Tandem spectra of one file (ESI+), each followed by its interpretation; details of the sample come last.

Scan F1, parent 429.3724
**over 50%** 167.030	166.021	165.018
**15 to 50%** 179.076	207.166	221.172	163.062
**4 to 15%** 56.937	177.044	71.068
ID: The ion is C29H49O2+. A better scan would help confirm this. Some main peaks are unassigned, so the spectrum may be mixed. Retention time: 24.1 min.

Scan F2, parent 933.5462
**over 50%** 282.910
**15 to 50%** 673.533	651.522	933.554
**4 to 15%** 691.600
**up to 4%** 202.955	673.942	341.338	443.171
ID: A weak lead: PI 40:6, C49H83O13P, [M+Na]+. A better scan would help confirm this. (p = 0.69). Retention time: 24.1 min.

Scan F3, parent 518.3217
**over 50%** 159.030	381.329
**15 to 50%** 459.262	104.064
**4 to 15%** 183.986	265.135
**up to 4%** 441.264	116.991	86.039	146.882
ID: Best ion formula, uncertain: C24H50NNaO7P+. Another ion of the same compound would help confirm this. Retention time: 24.1 min.

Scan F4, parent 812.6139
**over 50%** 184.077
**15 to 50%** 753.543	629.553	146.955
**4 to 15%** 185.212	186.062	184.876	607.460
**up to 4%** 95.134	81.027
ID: Best ion formula, uncertain: C46H87NO8P+. A better scan would help confirm this. Retention time: 24.1 min.

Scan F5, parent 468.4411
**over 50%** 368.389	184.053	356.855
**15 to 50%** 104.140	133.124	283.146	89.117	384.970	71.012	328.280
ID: Best ion formula, uncertain: C29H58NO3+. Retention time: 24.1 min.

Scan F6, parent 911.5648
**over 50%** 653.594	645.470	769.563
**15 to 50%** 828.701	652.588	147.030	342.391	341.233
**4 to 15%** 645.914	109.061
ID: Best ion formula, uncertain: C49H84O13P+. A better scan would help confirm this. Retention time: 24.1 min.

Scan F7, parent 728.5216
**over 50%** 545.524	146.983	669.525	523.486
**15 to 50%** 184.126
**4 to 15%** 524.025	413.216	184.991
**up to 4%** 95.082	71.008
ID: Likely formula C38H76NO8P ([M+Na]+, ion C38H76NNaO8P+). Class: Glycerophospholipids. A better scan would help confirm this. (p = 0.81). Retention time: 24.1 min.

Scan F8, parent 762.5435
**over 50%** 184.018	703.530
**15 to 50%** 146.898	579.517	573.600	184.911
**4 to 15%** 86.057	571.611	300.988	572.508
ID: Best ion formula, uncertain: C42H78NNaO7P+. Another ion of the same compound would help confirm this. Retention time: 24.1 min.

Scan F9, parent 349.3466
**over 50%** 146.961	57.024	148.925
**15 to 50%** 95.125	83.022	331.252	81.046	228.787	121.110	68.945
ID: No confident match or formula. Retention time: 24.1 min.

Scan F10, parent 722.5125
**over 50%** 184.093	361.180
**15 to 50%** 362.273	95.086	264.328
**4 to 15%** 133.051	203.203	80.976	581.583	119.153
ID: Best ion formula, uncertain: C41H73NO7P+. Another ion of the same compound would help confirm this. Retention time: 24.1 min.

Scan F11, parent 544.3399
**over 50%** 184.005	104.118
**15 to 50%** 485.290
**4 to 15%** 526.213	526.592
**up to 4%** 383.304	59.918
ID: Best ion formula, uncertain: C28H51NO7P+. A better scan would help confirm this. Some main peaks are unassigned, so the spectrum may be mixed. Retention time: 24.1 min.

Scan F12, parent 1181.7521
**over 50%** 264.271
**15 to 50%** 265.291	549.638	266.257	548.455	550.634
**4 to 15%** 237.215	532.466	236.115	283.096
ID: Likely formula C59H108N2O21 ([M+H]+, ion C59H109N2O21+). Retention time: 24.1 min.

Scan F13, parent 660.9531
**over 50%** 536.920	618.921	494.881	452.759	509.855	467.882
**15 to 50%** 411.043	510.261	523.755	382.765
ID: Reads as inorganic or metal-containing ion. (p = 0.65). Retention time: 24.1 min.

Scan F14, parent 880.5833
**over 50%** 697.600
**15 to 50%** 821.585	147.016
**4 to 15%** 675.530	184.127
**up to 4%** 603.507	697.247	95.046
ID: Best ion formula, uncertain: C50H84NNaO8P+. A better scan would help confirm this. Retention time: 24.1 min.

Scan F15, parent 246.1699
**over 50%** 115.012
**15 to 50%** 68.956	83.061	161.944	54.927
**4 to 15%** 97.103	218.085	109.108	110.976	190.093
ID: Best ion formula, uncertain: C12H24NO4+. Some main peaks are unassigned, so the spectrum may be mixed. Retention time: 24.2 min.

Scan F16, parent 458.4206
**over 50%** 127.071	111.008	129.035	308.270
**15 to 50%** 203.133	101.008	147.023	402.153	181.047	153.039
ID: Best ion formula, uncertain: C27H56NO4+. Some main peaks are unassigned, so the spectrum may be mixed. Retention time: 24.2 min.

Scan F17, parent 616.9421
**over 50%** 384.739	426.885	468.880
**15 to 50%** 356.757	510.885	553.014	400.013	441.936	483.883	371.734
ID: Reads as inorganic or metal-containing ion. (p = 0.65). Retention time: 24.2 min.

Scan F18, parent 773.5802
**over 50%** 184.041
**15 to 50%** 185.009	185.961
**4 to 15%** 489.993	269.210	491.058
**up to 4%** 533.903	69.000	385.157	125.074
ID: Best ion formula, uncertain: C42H82N2O8P+. Retention time: 24.2 min.

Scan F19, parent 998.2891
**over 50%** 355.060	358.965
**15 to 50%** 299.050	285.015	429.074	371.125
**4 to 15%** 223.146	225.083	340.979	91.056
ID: Reads as siloxane background ion. A better scan would help confirm this. (p = 0.93). Retention time: 24.2 min.

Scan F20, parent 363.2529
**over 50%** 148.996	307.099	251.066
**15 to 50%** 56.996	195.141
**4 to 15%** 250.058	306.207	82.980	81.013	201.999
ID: Best ion formula, uncertain: C22H35O4+. Some main peaks are unassigned, so the spectrum may be mixed. Retention time: 24.2 min.

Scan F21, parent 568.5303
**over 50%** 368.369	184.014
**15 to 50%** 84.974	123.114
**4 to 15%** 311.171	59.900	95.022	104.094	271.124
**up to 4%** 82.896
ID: Best ion formula, uncertain: C35H70NO4+. Retention time: 24.2 min.

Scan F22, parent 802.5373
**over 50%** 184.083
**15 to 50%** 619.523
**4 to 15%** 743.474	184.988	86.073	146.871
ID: Best ion formula, uncertain: C44H78NNaO8P+. Another ion of the same compound would help confirm this. Retention time: 24.2 min.

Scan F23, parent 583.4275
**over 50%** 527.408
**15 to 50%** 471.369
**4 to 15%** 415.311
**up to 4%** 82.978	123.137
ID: Best ion formula, uncertain: C37H60O3P+. A better scan would help confirm this. Some main peaks are unassigned, so the spectrum may be mixed. Retention time: 24.2 min.

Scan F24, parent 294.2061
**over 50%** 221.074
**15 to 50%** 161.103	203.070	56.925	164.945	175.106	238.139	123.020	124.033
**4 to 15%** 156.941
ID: Best ion formula, uncertain: C17H28NO3+. Some main peaks are unassigned, so the spectrum may be mixed. Retention time: 24.2 min.

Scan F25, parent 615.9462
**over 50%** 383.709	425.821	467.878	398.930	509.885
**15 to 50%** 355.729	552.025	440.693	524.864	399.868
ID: Reads as inorganic or metal-containing ion. (p = 0.65). Retention time: 24.2 min.

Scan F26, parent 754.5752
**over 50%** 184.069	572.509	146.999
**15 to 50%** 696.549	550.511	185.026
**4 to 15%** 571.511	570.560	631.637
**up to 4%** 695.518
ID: Best ion formula, uncertain: C43H81NO7P+. Retention time: 24.2 min.

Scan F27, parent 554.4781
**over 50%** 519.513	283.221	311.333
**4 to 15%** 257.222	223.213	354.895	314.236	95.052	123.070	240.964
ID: Best ion formula, uncertain: C33H64NO5+. Some main peaks are unassigned, so the spectrum may be mixed. Retention time: 24.2 min.

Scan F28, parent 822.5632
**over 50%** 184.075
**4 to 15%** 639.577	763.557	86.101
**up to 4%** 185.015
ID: Best ion formula, uncertain: C46H81NO9P+. (p = 0.75). Retention time: 24.2 min.

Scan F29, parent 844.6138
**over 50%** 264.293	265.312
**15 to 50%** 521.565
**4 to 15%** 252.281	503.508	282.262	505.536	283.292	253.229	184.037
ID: Best ion formula, uncertain: C46H86NO12+. Another ion of the same compound would help confirm this. Some main peaks are unassigned, so the spectrum may be mixed. Retention time: 24.3 min.

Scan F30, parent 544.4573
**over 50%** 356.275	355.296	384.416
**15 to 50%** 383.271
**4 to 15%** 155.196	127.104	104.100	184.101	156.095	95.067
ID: The ion is C31H62NO6+. A better scan would help confirm this. Some main peaks are unassigned, so the spectrum may be mixed. Retention time: 24.3 min.

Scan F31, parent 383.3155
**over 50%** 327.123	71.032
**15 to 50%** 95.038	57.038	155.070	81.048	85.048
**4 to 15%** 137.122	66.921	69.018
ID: Best ion formula, uncertain: C23H43O4+. Possibly formed in the source. Some main peaks are unassigned, so the spectrum may be mixed. Retention time: 24.3 min.

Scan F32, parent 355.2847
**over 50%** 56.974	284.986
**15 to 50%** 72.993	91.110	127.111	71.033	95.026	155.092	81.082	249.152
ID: No annotation. Retention time: 24.3 min.

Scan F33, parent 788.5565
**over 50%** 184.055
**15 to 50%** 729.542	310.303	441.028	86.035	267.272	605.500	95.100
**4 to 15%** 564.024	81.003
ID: Best ion formula, uncertain: C44H80NNaO7P+. A better scan would help confirm this. Retention time: 24.3 min.

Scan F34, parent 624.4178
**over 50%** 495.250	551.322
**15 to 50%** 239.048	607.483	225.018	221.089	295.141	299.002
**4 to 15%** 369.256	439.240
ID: Best ion formula, uncertain: C38H59NO4P+. Another ion of the same compound would help confirm this. Retention time: 24.3 min.

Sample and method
Species: Homo sapiens
Instrument: Orbitrap Eclipse
Study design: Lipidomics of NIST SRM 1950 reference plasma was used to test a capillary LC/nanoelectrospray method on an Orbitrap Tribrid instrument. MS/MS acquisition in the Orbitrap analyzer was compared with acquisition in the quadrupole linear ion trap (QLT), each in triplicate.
Sample metadata: material: plasma (NIST SRM 1950 reference material); method: MS/MS in quadrupole linear ion trap
Dataset: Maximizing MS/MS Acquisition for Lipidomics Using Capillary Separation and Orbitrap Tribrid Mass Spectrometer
Keywords: lipidomics, nanoLC, tribrid instrument
Repository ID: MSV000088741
